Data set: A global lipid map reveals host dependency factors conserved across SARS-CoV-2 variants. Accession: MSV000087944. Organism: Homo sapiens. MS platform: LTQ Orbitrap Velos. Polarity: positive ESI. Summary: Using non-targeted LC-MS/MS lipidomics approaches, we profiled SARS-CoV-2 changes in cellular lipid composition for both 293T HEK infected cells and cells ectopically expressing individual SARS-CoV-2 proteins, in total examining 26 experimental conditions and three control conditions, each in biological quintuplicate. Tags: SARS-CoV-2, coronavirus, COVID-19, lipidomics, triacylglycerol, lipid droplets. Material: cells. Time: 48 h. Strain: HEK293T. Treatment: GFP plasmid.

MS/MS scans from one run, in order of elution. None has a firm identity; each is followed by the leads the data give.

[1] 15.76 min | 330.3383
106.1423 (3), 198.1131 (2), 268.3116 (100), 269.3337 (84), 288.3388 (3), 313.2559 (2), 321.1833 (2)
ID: Ion formula C20H44NO2+; adduct and structure open. This scan alone may not settle the call.

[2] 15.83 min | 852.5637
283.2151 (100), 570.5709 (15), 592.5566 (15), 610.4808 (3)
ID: Tentative composition C43H83NO13P+. This scan alone may not settle the call.

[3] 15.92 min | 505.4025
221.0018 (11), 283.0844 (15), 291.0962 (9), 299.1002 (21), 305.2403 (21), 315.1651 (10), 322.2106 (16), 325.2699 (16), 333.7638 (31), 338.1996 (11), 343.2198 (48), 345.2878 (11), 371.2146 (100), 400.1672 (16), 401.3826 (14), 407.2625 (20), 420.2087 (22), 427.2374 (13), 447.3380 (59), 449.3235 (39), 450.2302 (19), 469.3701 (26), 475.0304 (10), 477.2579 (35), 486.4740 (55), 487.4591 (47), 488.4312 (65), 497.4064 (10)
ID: Tentative composition C30H53N2O4+. This scan alone may not settle the call. Much of the strong signal is not assigned to this ion.

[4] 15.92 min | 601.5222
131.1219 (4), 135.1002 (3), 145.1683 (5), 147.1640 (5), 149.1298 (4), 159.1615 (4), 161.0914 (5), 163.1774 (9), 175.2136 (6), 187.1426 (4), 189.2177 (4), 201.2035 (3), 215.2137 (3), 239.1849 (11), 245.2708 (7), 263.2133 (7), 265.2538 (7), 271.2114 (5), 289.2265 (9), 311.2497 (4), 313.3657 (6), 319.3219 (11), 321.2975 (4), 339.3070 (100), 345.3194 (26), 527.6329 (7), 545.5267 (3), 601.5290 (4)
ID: Tentative composition C39H69O4+. This scan alone may not settle the call.
Assigned peaks: 265.2538 C18H33O+; 339.3070 C25H39+; 601.5290 C39H69O4+ precursor

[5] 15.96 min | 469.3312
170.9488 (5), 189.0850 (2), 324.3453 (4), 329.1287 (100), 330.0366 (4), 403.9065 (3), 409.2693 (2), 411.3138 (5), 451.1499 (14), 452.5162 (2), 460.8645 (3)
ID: Tentative composition C28H46NaO4+. This ion alone may not settle the call. Much of the strong signal is not assigned to this ion.

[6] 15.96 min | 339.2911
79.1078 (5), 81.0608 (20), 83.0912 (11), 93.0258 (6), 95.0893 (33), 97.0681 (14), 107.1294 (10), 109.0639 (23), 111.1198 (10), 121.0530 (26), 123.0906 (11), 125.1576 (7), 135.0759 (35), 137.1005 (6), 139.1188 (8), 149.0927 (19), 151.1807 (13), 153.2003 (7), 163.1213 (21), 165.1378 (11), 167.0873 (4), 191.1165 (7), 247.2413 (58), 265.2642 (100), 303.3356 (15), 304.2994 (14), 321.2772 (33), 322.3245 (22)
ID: Ion formula C21H39O3+; adduct and structure open. This scan alone may not settle the call. Much of the strong signal is not assigned to this ion.

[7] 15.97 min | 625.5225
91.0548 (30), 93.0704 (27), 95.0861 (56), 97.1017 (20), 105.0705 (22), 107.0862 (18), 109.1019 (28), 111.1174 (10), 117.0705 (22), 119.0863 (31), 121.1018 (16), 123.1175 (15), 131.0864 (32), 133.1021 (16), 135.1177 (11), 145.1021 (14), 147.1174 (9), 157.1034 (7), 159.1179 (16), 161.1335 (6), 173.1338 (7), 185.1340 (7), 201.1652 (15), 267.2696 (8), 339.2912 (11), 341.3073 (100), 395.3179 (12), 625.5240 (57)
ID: Tentative composition C41H69O4+.
Assigned peaks: 91.0548 C7H7+; 93.0704 C7H9+; 95.0861 C7H11+; 97.1017 C7H13+; 105.0705 C8H9+; 107.0862 C8H11+; 109.1019 C8H13+; 111.1174 C8H15+; 117.0705 C9H9+; 119.0863 C9H11+; 121.1018 C9H13+; 123.1175 C9H15+; 131.0864 C10H11+; 133.1021 C10H13+; 135.1177 C10H15+; 145.1021 C11H13+; 147.1174 C11H15+; 159.1179 C12H15+; 161.1335 C12H17+; 173.1338 C13H17+; 185.1340 C14H17+; 201.1652 C15H21+; 267.2696 C18H35O+; 339.2912 C21H39O3+; 341.3073 C21H41O3+; 395.3179 C24H43O4+; 625.5240 C41H69O4+ precursor

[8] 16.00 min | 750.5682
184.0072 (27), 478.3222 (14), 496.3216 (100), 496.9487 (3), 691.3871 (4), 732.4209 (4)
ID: Tentative composition C40H81NO9P+. This scan alone may not settle the call. Much of the strong signal is not assigned to this ion.
